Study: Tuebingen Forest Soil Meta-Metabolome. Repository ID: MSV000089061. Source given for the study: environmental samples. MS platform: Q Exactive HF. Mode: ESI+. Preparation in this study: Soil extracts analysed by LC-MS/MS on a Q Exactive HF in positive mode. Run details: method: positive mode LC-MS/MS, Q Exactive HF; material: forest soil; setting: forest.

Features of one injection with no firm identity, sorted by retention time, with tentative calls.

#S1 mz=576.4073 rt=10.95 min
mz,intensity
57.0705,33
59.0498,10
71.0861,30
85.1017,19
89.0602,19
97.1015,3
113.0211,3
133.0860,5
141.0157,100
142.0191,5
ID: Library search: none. No confident formula. Small ions: 89.0602 C4H9O2+, 85.1017 C6H13+. Possible markers: 89.0602 (polyethylene glycol unit).

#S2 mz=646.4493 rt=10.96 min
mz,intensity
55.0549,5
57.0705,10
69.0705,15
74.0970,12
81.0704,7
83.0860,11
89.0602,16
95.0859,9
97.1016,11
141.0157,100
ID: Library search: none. Formula candidates: C32H65NNaO10+ (score 0.12, explains 64%). Small ions: 97.1016 C7H13+, 95.0859 C7H11+, 89.0602 C4H9O2+, 83.0860 C6H11+, 81.0704 C6H9+. Possible markers: 89.0602 (polyethylene glycol unit).

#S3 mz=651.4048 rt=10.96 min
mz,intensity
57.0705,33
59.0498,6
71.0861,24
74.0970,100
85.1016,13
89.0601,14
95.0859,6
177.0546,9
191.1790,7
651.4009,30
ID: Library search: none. No confident formula. Small ions: 95.0859 C7H11+, 89.0601 C4H9O2+, 85.1016 C6H13+, 74.0970 C4H12N+, 71.0861 C5H11+.

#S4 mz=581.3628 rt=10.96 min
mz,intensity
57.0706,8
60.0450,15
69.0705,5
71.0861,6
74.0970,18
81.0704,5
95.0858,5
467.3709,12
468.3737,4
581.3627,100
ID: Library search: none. No confident formula. Small ions: 95.0858 C7H11+, 81.0704 C6H9+.

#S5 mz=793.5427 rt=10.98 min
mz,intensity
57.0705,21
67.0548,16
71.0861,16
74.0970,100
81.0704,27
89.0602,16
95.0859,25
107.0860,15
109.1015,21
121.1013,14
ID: Composition C40H82KO12+; not identified further. Class: Organooxygen compounds. This ion alone may not settle the call.
Peaks:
  57.0705 = C4H9+
  67.0548 = C5H7+
  71.0861 = C5H11+
  81.0704 = C6H9+
  89.0602 = C4H9O2+
  95.0859 = C7H11+
  107.0860 = C8H11+
  109.1015 = C8H13+

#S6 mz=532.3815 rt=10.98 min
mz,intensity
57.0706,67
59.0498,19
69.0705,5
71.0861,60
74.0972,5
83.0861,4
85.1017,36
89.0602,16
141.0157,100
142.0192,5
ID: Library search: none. No confident formula. Small ions: 89.0602 C4H9O2+, 85.1017 C6H13+. Possible markers: 89.0602 (polyethylene glycol unit).

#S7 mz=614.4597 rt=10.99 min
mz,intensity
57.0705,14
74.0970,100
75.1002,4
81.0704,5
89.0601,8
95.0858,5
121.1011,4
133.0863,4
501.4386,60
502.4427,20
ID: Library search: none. Formula candidates: C32H65NNaO8+ (score 0.14, explains 76%). Small ions: 89.0601 C4H9O2+, 74.0970 C4H12N+.

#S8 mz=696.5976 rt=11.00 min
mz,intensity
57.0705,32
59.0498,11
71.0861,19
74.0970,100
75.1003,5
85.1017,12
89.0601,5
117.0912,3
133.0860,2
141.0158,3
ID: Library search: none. No confident formula. Small ions: 85.1017 C6H13+, 74.0970 C4H12N+.

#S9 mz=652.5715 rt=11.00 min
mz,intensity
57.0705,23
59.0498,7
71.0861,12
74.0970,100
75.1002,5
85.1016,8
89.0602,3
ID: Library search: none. No confident formula. Small ions: 85.1016 C6H13+, 74.0970 C4H12N+.

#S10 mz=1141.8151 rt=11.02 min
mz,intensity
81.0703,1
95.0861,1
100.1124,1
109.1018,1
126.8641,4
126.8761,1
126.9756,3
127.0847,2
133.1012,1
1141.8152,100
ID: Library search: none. No confident formula. Small ions: 100.1124 C6H14N+, 95.0861 C7H11+, 81.0703 C6H9+.

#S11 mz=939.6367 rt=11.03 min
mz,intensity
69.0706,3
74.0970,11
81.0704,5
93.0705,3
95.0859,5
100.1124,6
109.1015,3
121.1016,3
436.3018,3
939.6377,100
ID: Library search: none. No confident formula. Small ions: 109.1015 C8H13+, 100.1124 C6H14N+, 95.0859 C7H11+, 81.0704 C6H9+, 74.0970 C4H12N+.

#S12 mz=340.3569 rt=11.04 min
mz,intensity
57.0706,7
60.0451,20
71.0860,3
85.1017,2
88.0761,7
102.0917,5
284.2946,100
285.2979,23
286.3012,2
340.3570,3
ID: Ion C22H46NO+, likely [M+H]+ of C22H45NO; structure open. Class: Fatty Acyls.
Candidates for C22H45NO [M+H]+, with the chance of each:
  N-butyloctadecanamide, CCCCCCCCCCCCCCCCCC(=O)NCCCC (23%)
  not listed (77%)
Peaks:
  57.0706 = C4H9+
  60.0451 = C2H6NO+
  88.0761 = C4H10NO+
  102.0917 = C5H12NO+
  284.2946 = C18H38NO+
  340.3570 = precursor

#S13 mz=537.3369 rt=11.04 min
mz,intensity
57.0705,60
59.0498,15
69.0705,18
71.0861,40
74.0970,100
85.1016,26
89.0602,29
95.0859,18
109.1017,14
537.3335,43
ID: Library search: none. No confident formula. Small ions: 109.1017 C8H13+, 95.0859 C7H11+, 89.0602 C4H9O2+, 85.1016 C6H13+, 74.0970 C4H12N+. Possible markers: 89.0602 (polyethylene glycol unit).

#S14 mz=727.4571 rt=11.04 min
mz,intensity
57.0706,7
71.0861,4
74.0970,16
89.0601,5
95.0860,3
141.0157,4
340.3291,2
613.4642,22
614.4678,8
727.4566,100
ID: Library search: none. No confident formula. Small ions: 95.0860 C7H11+, 89.0601 C4H9O2+. Possible markers: 89.0601 (polyethylene glycol unit).

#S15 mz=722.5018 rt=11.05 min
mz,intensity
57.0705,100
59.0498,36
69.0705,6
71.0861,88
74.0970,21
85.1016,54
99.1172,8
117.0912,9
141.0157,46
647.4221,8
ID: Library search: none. No confident formula. Small ions: 117.0912 C6H13O2+, 99.1172 C7H15+, 85.1016 C6H13+.

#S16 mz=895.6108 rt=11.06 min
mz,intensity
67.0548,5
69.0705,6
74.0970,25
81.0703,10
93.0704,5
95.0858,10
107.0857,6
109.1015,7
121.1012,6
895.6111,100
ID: Ion C45H92KO14+, likely [M+K]+ of C45H92O14; structure open. This ion alone may not settle the call.
Peaks:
  67.0548 = C5H7+
  69.0705 = C5H9+
  81.0703 = C6H9+
  93.0704 = C7H9+
  95.0858 = C7H11+
  107.0857 = C8H11+
  109.1015 = C8H13+
  895.6111 = precursor

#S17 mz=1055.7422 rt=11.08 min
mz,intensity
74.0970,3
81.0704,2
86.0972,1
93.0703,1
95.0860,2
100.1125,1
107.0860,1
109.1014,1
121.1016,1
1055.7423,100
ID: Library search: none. No confident formula. Small ions: 109.1014 C8H13+, 107.0860 C8H11+, 100.1125 C6H14N+, 95.0860 C7H11+, 93.0703 C7H9+, 81.0704 C6H9+, 74.0970 C4H12N+.

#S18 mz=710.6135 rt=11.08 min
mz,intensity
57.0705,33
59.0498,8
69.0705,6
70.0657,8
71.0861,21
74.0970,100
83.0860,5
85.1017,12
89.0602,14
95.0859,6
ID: Ion formula probably C39H84NO9+.
Peaks:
  57.0705 = C4H9+
  59.0498 = C3H7O+
  69.0705 = C5H9+
  71.0861 = C5H11+
  83.0860 = C6H11+
  85.1017 = C6H13+
  95.0859 = C7H11+

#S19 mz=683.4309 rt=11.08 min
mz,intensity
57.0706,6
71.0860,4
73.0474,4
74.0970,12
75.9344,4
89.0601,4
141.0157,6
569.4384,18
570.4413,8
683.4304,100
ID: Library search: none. No confident formula. Small ions: 89.0601 C4H9O2+, 71.0860 C5H11+. Possible markers: 89.0601 (polyethylene glycol unit).

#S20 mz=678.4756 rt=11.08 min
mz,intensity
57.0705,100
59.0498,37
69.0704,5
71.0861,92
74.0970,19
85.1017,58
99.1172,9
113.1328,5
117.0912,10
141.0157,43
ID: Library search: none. No confident formula. Small ions: 117.0912 C6H13O2+, 99.1172 C7H15+, 85.1017 C6H13+, 74.0970 C4H12N+, 69.0704 C5H9+.

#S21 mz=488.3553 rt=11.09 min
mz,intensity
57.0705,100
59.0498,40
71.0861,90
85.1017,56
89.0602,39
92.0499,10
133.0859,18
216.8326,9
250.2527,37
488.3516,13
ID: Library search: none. No confident formula. Small ions: 92.0499 C6H6N+, 89.0602 C4H9O2+, 85.1017 C6H13+. Possible markers: 89.0602 (polyethylene glycol unit).

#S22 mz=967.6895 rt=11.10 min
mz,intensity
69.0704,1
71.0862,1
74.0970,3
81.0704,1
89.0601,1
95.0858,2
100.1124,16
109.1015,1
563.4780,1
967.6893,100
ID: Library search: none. No confident formula. Small ions: 109.1015 C8H13+, 100.1124 C6H14N+, 95.0858 C7H11+, 89.0601 C4H9O2+, 81.0704 C6H9+, 74.0970 C4H12N+.

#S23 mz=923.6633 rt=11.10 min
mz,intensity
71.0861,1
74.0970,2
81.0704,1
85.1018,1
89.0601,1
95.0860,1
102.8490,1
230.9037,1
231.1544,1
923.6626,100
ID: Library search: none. No confident formula. Small ions: 95.0860 C7H11+, 89.0601 C4H9O2+, 81.0704 C6H9+, 74.0970 C4H12N+. Possible markers: 89.0601 (polyethylene glycol unit).

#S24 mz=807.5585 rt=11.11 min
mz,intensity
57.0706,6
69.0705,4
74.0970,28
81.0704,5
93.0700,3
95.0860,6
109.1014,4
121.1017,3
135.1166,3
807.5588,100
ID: Ion C41H84KO12+, likely [M+K]+ of C41H84O12; structure open. Class: Organooxygen compounds. This ion alone may not settle the call.
Peaks:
  57.0706 = C4H9+
  69.0705 = C5H9+
  81.0704 = C6H9+
  93.0700 = C7H9+
  95.0860 = C7H11+
  109.1014 = C8H13+
  807.5588 = precursor

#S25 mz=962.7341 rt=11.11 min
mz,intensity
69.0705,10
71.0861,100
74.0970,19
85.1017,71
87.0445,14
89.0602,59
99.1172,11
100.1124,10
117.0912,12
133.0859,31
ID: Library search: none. No confident formula. Small ions: 117.0912 C6H13O2+, 100.1124 C6H14N+, 99.1172 C7H15+, 89.0602 C4H9O2+, 87.0445 C4H7O2+, 85.1017 C6H13+. Possible markers: 89.0602 (polyethylene glycol unit).

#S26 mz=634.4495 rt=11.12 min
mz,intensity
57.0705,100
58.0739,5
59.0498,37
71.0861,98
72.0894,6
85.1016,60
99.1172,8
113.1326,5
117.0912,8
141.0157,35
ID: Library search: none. No confident formula. Small ions: 117.0912 C6H13O2+, 99.1172 C7H15+, 85.1016 C6H13+, 71.0861 C5H11+.

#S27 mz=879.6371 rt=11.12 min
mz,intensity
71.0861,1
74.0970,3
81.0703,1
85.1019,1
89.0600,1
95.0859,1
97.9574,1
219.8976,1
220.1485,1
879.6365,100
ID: Ion formula probably C45H92NaO14+. This ion alone may not settle the call.

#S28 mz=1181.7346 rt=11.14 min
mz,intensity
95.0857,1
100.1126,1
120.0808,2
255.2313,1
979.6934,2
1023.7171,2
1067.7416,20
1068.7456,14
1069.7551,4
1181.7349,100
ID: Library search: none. No confident formula. Small ions: 120.0808 C8H10N+, 100.1126 C6H14N+, 95.0857 C7H11+.

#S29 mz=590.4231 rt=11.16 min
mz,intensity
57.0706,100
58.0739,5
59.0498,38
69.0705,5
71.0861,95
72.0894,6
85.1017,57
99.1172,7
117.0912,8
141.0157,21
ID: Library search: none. No confident formula. Small ions: 117.0912 C6H13O2+, 99.1172 C7H15+, 85.1017 C6H13+.

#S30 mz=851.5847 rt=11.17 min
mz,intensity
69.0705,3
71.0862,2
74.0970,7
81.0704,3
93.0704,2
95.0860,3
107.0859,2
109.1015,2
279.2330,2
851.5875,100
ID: Ion C43H88KO13+, likely [M+K]+ of C43H88O13; structure open. Class: Organooxygen compounds. This ion alone may not settle the call.
Peaks:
  69.0705 = C5H9+
  71.0862 = C5H11+
  81.0704 = C6H9+
  93.0704 = C7H9+
  95.0860 = C7H11+
  107.0859 = C8H11+
  109.1015 = C8H13+
  279.2330 = C18H31O2+
  851.5875 = precursor

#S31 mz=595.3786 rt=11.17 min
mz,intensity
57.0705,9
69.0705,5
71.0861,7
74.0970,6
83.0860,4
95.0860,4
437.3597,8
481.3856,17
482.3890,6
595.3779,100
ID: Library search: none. No confident formula. Small ions: 95.0860 C7H11+, 83.0860 C6H11+, 74.0970 C4H12N+.

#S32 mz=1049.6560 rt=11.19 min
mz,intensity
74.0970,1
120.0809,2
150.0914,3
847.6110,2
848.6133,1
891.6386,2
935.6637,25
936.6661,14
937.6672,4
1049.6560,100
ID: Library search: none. No confident formula. Small ions: 150.0914 C9H12NO+, 120.0809 C8H10N+.

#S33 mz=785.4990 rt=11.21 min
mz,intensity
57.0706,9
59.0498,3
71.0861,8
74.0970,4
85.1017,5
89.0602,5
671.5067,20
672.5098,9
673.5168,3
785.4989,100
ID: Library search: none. No confident formula. Small ions: 89.0602 C4H9O2+, 85.1017 C6H13+. Possible markers: 89.0602 (polyethylene glycol unit).

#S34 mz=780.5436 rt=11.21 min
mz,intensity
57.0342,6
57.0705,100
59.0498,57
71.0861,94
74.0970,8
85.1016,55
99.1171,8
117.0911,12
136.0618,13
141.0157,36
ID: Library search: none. No confident formula. Small ions: 117.0911 C6H13O2+, 99.1171 C7H15+, 85.1016 C6H13+, 71.0861 C5H11+.
